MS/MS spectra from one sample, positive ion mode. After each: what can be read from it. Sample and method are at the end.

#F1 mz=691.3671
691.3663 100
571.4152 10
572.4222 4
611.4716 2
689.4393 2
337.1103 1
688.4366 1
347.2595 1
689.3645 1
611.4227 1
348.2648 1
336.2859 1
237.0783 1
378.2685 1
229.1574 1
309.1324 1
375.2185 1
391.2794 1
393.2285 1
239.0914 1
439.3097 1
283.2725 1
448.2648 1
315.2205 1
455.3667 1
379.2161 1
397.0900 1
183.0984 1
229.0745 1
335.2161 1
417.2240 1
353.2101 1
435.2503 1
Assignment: Tentative composition C35H56NaO12+. A better scan would help confirm this. Elutes at 424 s.

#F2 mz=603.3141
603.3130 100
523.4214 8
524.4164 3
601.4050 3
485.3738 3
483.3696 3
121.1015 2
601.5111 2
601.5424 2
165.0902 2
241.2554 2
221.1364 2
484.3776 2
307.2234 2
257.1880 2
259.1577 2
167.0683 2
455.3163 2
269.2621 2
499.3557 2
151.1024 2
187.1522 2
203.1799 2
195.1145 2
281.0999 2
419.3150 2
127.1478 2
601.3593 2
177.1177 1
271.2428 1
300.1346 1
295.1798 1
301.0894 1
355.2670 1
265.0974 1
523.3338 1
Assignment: Low-mass fragments fit 127.1478 C9H19+, 121.1015 C9H13+. Elutes at 424 s.

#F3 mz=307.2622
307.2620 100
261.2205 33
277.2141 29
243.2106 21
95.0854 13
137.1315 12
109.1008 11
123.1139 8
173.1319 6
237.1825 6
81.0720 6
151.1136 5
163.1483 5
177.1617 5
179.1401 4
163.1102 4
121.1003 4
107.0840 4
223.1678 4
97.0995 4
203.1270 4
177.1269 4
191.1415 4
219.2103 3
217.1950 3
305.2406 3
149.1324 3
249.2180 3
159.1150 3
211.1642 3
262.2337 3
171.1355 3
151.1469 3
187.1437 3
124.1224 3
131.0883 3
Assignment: Ion C20H35O2+, likely [M+H]+ of C20H34O2; structure open. Likely class: Fatty Acyls. Elutes at 425 s.
Assigned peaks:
  m/z 95.0854 C7H11+
  m/z 97.0995 C7H13+
  m/z 107.0840 C8H11+
  m/z 109.1008 C8H13+
  m/z 121.1003 C9H13+
  m/z 137.1315 C10H17+
  m/z 149.1324 C11H17+
  m/z 151.1469 C11H19+
  m/z 159.1150 C12H15+
  m/z 163.1102 C11H15O+
  m/z 163.1483 C12H19+
  m/z 177.1269 C12H17O+
  m/z 177.1617 C13H21+
  m/z 191.1415 C13H19O+
  m/z 217.1950 C16H25+ (loss of C4H10O2)
  m/z 219.2103 C16H27+ (loss of C4H8O2)
  m/z 223.1678 C14H23O2+ (loss of C6H12)
  m/z 237.1825 C15H25O2+ (loss of C5H10)
  m/z 243.2106 C18H27+ (loss of C2H8O2)
  m/z 261.2205 C18H29O+ (loss of C2H6O)
  m/z 277.2141 C18H29O2+ (loss of C2H6)
  m/z 307.2620 C20H35O2+ precursor

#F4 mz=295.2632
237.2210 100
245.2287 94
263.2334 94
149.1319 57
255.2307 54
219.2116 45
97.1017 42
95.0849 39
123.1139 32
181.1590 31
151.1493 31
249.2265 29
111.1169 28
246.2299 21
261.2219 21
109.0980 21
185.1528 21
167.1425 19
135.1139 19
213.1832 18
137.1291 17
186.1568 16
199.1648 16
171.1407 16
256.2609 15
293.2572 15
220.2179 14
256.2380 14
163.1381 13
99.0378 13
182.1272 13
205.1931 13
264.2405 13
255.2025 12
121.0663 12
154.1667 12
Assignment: The ion is C19H35O2+. Elutes at 428 s.

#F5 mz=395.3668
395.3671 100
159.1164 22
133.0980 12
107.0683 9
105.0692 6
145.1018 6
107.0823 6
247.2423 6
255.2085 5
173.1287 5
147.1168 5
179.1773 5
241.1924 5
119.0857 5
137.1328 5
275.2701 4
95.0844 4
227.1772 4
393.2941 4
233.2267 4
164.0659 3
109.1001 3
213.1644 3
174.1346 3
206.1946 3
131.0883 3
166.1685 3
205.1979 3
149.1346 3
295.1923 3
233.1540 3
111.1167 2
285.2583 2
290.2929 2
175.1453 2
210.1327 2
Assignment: Tentative composition C29H47+. Elutes at 429 s.
Assigned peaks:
  m/z 95.0844 C7H11+
  m/z 105.0692 C8H9+
  m/z 109.1001 C8H13+
  m/z 111.1167 C8H15+
  m/z 119.0857 C9H11+
  m/z 137.1328 C10H17+
  m/z 145.1018 C11H13+
  m/z 147.1168 C11H15+
  m/z 159.1164 C12H15+
  m/z 179.1773 C13H23+
  m/z 213.1644 C16H21+
  m/z 227.1772 C17H23+
  m/z 233.2267 C17H29+
  m/z 241.1924 C18H25+
  m/z 247.2423 C18H31+
  m/z 255.2085 C19H27+
  m/z 275.2701 C20H35+
  m/z 285.2583 C21H33+
  m/z 395.3671 C29H47+ precursor

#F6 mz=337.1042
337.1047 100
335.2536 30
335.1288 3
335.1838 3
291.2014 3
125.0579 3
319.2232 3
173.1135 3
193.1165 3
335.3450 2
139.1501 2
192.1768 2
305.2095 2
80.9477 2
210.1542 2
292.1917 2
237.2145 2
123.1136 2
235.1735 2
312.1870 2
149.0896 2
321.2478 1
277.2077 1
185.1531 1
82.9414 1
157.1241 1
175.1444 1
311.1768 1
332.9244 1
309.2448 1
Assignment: The ion is C18H18NaO5+. Another ion of the same compound would help confirm this. Elutes at 431 s.

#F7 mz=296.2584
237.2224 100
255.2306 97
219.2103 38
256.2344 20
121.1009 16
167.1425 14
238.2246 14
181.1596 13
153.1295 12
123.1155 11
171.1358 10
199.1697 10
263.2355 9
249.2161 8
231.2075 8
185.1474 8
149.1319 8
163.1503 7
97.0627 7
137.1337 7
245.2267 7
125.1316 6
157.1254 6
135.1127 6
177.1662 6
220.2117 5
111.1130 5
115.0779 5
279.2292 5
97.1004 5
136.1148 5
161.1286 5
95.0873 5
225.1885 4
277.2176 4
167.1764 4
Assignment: Tentative composition C18H34NO2+. A better scan would help confirm this. Elutes at 433 s.
Assigned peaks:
  m/z 97.1004 C7H13+
  m/z 121.1009 C9H13+
  m/z 123.1155 C9H15+
  m/z 125.1316 C9H17+
  m/z 149.1319 C11H17+
  m/z 167.1425 C11H19O+
  m/z 171.1358 C10H19O2+
  m/z 199.1697 C12H23O2+ (loss of C6H11N)
  m/z 219.2103 C16H27+ (loss of C2H7NO2)
  m/z 255.2306 C16H31O2+ (loss of C2H3N)
  m/z 279.2292 C18H31O2+ (loss of NH3)

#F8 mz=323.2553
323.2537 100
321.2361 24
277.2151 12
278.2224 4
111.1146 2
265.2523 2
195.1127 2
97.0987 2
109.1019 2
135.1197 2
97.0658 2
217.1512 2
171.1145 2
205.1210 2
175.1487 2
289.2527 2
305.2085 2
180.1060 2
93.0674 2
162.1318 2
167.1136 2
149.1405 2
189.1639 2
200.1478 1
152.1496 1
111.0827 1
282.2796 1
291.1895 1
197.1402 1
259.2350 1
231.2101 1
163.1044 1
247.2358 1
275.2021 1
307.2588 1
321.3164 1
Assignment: The ion is C20H35O3+. A better scan would help confirm this. Elutes at 433 s.

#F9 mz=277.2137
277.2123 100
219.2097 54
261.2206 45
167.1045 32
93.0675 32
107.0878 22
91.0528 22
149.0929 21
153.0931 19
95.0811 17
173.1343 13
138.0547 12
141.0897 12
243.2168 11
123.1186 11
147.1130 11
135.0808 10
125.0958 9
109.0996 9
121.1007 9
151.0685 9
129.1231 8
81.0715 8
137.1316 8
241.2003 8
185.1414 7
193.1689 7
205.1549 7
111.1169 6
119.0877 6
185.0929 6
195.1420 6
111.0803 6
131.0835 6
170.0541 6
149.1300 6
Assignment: Probably FA 16:1, C16H30O2, as [M+Na]+. A better scan would help confirm this. Elutes at 434 s.
Assigned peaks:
  m/z 91.0528 C7H7+
  m/z 111.0803 C7H11O+
  m/z 111.1169 C8H15+
  m/z 121.1007 C9H13+
  m/z 125.0958 C8H13O+
  m/z 137.1316 C10H17+
  m/z 141.0897 C8H13O2+
  m/z 149.0929 C8H14NaO+
  m/z 167.1045 C8H16NaO2+
  m/z 205.1549 C12H22NaO+ (loss of C4H8O)
  m/z 219.2097 C16H27+ (loss of H3NaO2)
  m/z 277.2123 C16H30NaO2+ precursor

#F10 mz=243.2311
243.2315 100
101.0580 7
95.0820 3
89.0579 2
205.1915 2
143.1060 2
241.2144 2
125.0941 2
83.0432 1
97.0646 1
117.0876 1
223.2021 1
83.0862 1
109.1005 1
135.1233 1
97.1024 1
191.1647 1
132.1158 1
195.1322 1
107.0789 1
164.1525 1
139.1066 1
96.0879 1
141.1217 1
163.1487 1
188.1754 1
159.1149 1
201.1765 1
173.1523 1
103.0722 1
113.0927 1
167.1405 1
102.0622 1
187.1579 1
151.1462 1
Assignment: Tentative composition C15H31O2+. Elutes at 435 s.

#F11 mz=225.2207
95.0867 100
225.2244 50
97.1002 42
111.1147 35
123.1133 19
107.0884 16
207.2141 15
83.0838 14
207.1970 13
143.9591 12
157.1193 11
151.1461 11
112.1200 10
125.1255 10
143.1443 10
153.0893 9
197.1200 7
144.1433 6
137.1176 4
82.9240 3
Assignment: The ion is C15H29O+. A better scan would help confirm this. Elutes at 437 s.

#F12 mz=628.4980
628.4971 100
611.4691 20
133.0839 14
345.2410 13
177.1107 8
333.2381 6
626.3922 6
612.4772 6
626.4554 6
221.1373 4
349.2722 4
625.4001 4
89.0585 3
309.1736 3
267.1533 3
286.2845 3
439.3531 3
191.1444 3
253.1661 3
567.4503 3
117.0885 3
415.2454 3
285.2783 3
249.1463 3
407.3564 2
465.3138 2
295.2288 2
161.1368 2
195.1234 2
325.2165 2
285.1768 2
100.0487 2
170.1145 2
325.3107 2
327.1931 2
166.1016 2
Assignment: Ion C32H70NO10+, likely [M+NH4]+ of C32H66O10; structure open. Elutes at 438 s.

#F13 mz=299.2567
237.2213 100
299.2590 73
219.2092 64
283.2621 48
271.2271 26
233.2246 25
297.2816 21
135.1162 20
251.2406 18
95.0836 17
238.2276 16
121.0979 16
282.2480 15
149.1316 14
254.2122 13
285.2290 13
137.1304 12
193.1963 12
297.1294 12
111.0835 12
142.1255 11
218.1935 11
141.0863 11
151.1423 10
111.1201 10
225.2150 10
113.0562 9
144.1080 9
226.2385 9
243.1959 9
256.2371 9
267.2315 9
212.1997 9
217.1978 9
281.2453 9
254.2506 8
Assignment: The ion is C18H35O3+. Elutes at 439 s.

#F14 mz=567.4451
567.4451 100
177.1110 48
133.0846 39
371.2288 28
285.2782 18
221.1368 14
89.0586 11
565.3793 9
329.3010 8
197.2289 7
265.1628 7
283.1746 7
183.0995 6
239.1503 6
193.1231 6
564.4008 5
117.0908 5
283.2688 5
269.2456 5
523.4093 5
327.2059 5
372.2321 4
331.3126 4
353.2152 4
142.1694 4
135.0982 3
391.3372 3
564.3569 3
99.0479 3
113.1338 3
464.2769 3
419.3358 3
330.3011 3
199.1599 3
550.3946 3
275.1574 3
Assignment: Ion C30H63O9+, likely [M+H]+ of C30H62O9; structure open. Likely class: Organooxygen compounds. Elutes at 440 s.
Possible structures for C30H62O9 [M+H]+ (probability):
  CCCCCCCCCCCCCCOCCOCCOCCOCCOCCOCCOCCOCCO, p=0.49
  none of these, p=0.51
Assigned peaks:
  m/z 89.0586 C4H9O2+
  m/z 117.0908 C6H13O2+
  m/z 133.0846 C6H13O3+
  m/z 177.1110 C8H17O4+
  m/z 183.0995 C10H15O3+
  m/z 193.1231 C12H17O2+
  m/z 221.1368 C10H21O5+
  m/z 265.1628 C12H25O6+
  m/z 269.2456 C17H33O2+
  m/z 283.1746 C12H27O7+
  m/z 285.2782 C18H37O2+
  m/z 329.3010 C20H41O3+
  m/z 353.2152 C16H33O8+
  m/z 371.2288 C16H35O9+
  m/z 391.3372 C22H47O5+
  m/z 419.3358 C23H47O6+
  m/z 567.4451 C30H63O9+ precursor

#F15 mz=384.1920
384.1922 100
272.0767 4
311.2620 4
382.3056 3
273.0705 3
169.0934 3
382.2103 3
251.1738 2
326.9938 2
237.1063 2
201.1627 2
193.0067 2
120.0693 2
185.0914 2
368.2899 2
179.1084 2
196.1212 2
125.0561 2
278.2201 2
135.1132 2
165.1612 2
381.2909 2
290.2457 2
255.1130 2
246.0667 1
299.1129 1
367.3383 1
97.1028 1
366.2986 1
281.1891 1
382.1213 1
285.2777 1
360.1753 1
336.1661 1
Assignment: The ion is C24H27NNaO2+. Another ion of the same compound would help confirm this. Elutes at 441 s.

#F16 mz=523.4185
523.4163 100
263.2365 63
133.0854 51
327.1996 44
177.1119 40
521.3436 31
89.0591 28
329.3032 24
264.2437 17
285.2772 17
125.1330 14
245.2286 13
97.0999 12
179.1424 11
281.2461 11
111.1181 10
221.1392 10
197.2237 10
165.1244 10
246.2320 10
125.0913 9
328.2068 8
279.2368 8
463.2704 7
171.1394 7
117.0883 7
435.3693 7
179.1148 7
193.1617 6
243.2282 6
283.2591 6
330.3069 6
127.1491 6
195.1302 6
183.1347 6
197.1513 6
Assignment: Ion C28H59O8+, likely [M+H]+ of C28H58O8; structure open. Likely class: Organooxygen compounds. Elutes at 441 s.
Possible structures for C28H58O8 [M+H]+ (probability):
  CCCCCCCCCCCCCCOCCOCCOCCOCCOCCOCCOCCO, p=0.19
  none of these, p=0.81
Assigned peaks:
  m/z 97.0999 C7H13+
  m/z 125.1330 C9H17+
  m/z 179.1424 C12H19O+
  m/z 197.1513 C12H21O2+
  m/z 263.2365 C18H31O+
  m/z 281.2461 C18H33O2+
  m/z 285.2772 C18H37O2+
  m/z 327.1996 C14H31O8+
  m/z 329.3032 C20H41O3+
  m/z 435.3693 C24H51O6+ (loss of C4H8O2)
  m/z 523.4163 C28H59O8+ precursor

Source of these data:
Organism or sample type: Homo sapiens
Instrument: maXis
Preparation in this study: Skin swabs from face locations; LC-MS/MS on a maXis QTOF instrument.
Material: facial skin swab
Treatment: Colgate facial cleanser
Time: day 1, 4 hours after first use
Data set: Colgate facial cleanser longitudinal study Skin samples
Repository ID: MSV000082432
